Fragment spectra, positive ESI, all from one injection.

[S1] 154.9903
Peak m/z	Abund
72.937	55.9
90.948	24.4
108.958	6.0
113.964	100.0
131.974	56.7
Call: Reads as inorganic or metal-containing ion. (p = 0.80). Retention 349 s.

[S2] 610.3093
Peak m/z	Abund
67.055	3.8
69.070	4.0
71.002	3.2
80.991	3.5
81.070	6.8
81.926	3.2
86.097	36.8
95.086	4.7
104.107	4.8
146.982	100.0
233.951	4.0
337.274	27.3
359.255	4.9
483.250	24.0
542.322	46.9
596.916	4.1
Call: Fragments with one fitting formula: 86.097 C5H12N+, 81.070 C6H9+. Possible markers: 86.097 (leucine or isoleucine immonium). Retention 356 s.

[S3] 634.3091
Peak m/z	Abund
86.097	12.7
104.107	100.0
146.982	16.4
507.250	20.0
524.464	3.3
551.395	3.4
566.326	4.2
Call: Fragments with one fitting formula: 104.107 C5H14NO+, 86.097 C5H12N+. Possible markers: 104.107 (choline). Retention 362 s.

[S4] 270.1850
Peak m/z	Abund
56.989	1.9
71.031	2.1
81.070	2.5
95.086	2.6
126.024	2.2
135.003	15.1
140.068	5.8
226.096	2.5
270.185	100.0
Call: Tentative composition C18H24NO+. Another ion of the same compound would help confirm this. Retention 352 s.

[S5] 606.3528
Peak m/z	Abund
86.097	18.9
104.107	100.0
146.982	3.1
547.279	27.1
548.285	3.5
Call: Losses from the precursor: C3H9N to 547.279. Tentatively the lipid LPC 23:5 (C31H54NO7P, [M+Na]+). (p = 0.53). Retention 359 s.

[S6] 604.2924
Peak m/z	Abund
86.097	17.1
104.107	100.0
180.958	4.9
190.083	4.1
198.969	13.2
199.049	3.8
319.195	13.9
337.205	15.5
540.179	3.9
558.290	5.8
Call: Fragments with one fitting formula: 104.107 C5H14NO+, 86.097 C5H12N+. Possible markers: 104.107 (choline), 86.097 (leucine or isoleucine immonium). Retention 356 s.

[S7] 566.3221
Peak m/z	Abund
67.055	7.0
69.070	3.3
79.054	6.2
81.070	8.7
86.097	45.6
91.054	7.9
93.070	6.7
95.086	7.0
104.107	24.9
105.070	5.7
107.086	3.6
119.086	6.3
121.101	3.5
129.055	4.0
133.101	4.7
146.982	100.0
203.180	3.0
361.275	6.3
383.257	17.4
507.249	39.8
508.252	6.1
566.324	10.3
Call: Losses from the precursor: C3H9N to 507.249. C28H50NNaO7P+; most likely C28H50NO7P as [M+Na]+. No structure assigned. (p = 0.98). Retention 356 s.

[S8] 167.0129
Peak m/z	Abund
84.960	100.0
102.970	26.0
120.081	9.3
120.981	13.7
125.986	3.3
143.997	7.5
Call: Reads as inorganic or metal-containing ion. (p = 0.80). Retention 359 s.

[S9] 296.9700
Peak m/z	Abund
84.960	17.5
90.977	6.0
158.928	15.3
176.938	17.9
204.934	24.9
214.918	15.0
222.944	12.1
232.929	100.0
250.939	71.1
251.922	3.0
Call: Reads as inorganic or metal-containing ion. (p = 0.80). Retention 357 s.

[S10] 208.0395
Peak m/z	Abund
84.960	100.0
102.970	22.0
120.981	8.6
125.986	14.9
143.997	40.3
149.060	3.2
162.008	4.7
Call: Likely calcium adduct ion: CaC7H10N3O2+. (p = 0.80). Retention 362 s.

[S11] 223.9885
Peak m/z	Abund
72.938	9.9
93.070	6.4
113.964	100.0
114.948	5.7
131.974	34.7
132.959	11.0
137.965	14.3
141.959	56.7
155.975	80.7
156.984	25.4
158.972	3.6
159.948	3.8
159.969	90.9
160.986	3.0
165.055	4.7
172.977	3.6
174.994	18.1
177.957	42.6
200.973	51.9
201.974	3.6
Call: Reads as inorganic or metal-containing ion. (p = 0.80). Retention 362 s.

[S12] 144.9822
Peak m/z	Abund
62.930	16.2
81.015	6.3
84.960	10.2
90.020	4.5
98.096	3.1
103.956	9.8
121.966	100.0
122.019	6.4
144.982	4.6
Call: Reads as inorganic or metal-containing ion. (p = 0.80). Retention 362 s.

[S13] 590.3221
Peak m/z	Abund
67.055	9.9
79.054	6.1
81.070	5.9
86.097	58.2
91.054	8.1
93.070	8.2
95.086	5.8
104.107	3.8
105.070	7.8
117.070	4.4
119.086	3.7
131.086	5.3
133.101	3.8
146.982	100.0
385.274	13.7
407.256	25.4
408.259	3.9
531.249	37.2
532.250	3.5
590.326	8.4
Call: Losses from the precursor: C3H9N to 531.249. Tentatively the lipid LPC 22:6 (C30H50NO7P, [M+Na]+). (p = 0.60). Retention 358 s.

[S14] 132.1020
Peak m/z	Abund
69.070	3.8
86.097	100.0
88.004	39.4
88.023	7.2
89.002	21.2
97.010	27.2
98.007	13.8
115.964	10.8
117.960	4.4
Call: Losses from the precursor: CH2O2 to 86.097. C6H14NO2+; most likely C6H13NO2 as [M+H]+. No structure assigned. Much of the strong signal is not assigned to this ion. Retention 349 s.

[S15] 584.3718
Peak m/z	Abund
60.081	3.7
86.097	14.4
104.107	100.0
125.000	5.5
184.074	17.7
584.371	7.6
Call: Tentative composition C31H55NO7P+. (p = 0.78). Retention 359 s.
